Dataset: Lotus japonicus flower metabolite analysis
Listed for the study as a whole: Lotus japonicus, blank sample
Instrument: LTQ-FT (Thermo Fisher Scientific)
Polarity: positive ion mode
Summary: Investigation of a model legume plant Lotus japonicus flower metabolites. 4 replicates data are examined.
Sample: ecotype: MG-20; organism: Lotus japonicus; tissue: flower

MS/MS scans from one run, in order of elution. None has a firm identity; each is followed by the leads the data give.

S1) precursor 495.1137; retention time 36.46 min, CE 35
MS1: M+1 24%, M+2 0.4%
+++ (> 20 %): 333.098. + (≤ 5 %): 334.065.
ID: Likely formula C22H22O13 ([M+H]+, ion C22H23O13+). Class: Flavonoids. This scan alone may not settle the call. (p = 0.89).
Peak assignments: 333.098 C17H17O7+

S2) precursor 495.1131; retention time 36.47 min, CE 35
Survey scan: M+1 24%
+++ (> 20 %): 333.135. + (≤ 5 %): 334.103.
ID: Likely formula C22H22O13 ([M+H]+, ion C22H23O13+). Class: Flavonoids. This scan alone may not settle the call. (p = 0.89).
Peak assignments: 333.135 C18H21O6+

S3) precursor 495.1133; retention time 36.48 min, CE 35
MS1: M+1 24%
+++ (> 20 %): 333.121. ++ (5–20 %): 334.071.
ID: Composition C22H23O13+; not identified further. This scan alone may not settle the call.

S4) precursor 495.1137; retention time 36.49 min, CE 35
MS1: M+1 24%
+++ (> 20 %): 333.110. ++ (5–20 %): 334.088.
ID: Likely formula C22H22O13 ([M+H]+, ion C22H23O13+). Class: Flavonoids. This scan alone may not settle the call. (p = 0.89)

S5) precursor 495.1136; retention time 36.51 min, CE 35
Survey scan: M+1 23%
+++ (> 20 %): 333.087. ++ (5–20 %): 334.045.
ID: Composition C22H23O13+; not identified further. This scan alone may not settle the call. Some main peaks are unassigned, so the spectrum may be mixed.

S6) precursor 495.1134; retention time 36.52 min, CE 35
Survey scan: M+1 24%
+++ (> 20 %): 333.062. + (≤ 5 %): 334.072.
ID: Likely formula C22H22O13 ([M+H]+, ion C22H23O13+). Class: Flavonoids. This scan alone may not settle the call. (p = 0.89).
Peak assignments: 333.062 C16H13O8+

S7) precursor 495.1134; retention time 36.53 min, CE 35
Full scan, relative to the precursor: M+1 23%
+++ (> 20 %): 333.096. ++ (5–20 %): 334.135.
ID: Likely formula C22H22O13 ([M+H]+, ion C22H23O13+). This scan alone may not settle the call. (p = 0.89).
Peak assignments: 333.096 C17H17O7+

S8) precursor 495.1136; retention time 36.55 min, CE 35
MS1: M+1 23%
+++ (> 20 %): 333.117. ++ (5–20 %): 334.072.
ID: Composition C22H23O13+; not identified further. This scan alone may not settle the call.

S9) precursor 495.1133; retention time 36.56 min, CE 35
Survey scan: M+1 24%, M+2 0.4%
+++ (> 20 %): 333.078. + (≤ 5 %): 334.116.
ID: Likely formula C22H22O13 ([M+H]+, ion C22H23O13+). Class: Flavonoids. This scan alone may not settle the call. (p = 0.89).
Peak assignments: 333.078 C20H13O5+

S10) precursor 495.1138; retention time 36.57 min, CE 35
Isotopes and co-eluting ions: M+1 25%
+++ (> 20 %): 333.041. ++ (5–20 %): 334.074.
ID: Likely formula C22H22O13 ([M+H]+, ion C22H23O13+). Class: Flavonoids. This scan alone may not settle the call. (p = 0.89)

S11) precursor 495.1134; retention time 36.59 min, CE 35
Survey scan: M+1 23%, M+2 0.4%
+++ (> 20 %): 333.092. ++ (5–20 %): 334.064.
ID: Composition C22H23O13+; not identified further. This scan alone may not settle the call. Some main peaks are unassigned, so the spectrum may be mixed.

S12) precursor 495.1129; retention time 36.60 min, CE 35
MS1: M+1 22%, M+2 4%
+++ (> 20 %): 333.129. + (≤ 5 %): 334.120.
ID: Composition C22H23O13+; not identified further. This scan alone may not settle the call. Some main peaks are unassigned, so the spectrum may be mixed.

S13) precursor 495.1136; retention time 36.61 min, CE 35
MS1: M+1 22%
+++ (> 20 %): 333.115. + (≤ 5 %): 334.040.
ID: Likely formula C22H22O13 ([M+H]+, ion C22H23O13+). Class: Flavonoids. This scan alone may not settle the call. (p = 0.89)

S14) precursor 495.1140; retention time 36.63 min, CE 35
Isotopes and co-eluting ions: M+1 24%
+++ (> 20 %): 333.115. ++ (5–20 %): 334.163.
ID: Likely formula C22H22O13 ([M+H]+, ion C22H23O13+). This scan alone may not settle the call. (p = 0.89)

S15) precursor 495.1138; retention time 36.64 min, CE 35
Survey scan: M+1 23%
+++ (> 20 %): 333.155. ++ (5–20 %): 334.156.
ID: Composition C22H23O13+; not identified further. This scan alone may not settle the call. Some main peaks are unassigned, so the spectrum may be mixed.

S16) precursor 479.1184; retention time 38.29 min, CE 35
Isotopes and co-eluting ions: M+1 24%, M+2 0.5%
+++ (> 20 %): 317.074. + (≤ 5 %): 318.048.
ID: Tentative composition C22H23O12+.

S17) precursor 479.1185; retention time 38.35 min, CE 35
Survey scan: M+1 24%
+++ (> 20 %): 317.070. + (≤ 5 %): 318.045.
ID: Tentative composition C22H23O12+.

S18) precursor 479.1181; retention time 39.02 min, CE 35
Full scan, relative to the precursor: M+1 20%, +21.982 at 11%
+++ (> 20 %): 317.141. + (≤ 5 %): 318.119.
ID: Composition C22H23O12+; not identified further. This scan alone may not settle the call. (p = 0.98).
Peak assignments: 317.141 C18H21O5+

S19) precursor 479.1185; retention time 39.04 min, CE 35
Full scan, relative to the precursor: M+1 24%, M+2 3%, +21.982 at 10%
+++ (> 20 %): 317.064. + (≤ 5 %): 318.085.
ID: Tentative composition C22H23O12+. Class: Flavonoids. (p = 0.63).
Peak assignments: 317.064 C16H13O7+
Chance of each structure: Petunidin 3-galactoside, COc1cc(-c2[o+]c3cc(O)cc(O)c3cc2OC2OC(CO)C(O)C(O)C2O)cc(O)c1O as [M]+ (0.13); Isorhamnetin-3-O-glucoside, COc1cc(-c2oc3cc(O)cc(O)c3c(=O)c2OC2OC(CO)C(O)C(O)C2O)ccc1O as [M+H]+ (0.04); Nepitrin, COc1c(OC2OC(CO)C(O)C(O)C2O)cc2oc(-c3ccc(O)c(O)c3)cc(=O)c2c1O as [M+H]+ (0.03); something else (0.80)

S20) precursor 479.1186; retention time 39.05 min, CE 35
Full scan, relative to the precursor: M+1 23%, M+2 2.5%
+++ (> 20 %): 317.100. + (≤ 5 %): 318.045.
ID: Composition C22H23O12+; not identified further. This scan alone may not settle the call. (p = 0.98).
Peak assignments: 317.100 C17H17O6+

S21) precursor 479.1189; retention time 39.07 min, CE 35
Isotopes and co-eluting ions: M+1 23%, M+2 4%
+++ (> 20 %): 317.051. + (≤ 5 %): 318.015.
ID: Composition C22H23O12+; not identified further. This scan alone may not settle the call. (p = 0.98).
Peak assignments: 317.051 C12H13O10+

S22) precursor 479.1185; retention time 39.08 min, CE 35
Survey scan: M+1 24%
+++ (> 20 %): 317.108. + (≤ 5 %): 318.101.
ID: Composition C22H23O12+; not identified further. This scan alone may not settle the call.

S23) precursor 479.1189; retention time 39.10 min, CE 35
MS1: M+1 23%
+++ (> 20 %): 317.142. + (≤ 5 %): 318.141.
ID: Composition C22H23O12+; not identified further. This scan alone may not settle the call. Some main peaks are unassigned, so the spectrum may be mixed.

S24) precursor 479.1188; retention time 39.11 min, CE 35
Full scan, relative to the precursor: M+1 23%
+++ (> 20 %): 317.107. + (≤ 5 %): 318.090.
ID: Composition C22H23O12+; not identified further. This scan alone may not settle the call.

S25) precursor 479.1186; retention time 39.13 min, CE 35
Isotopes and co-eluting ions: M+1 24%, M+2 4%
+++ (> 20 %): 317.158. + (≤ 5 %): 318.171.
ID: Composition C22H23O12+; not identified further. This scan alone may not settle the call. Some main peaks are unassigned, so the spectrum may be mixed.
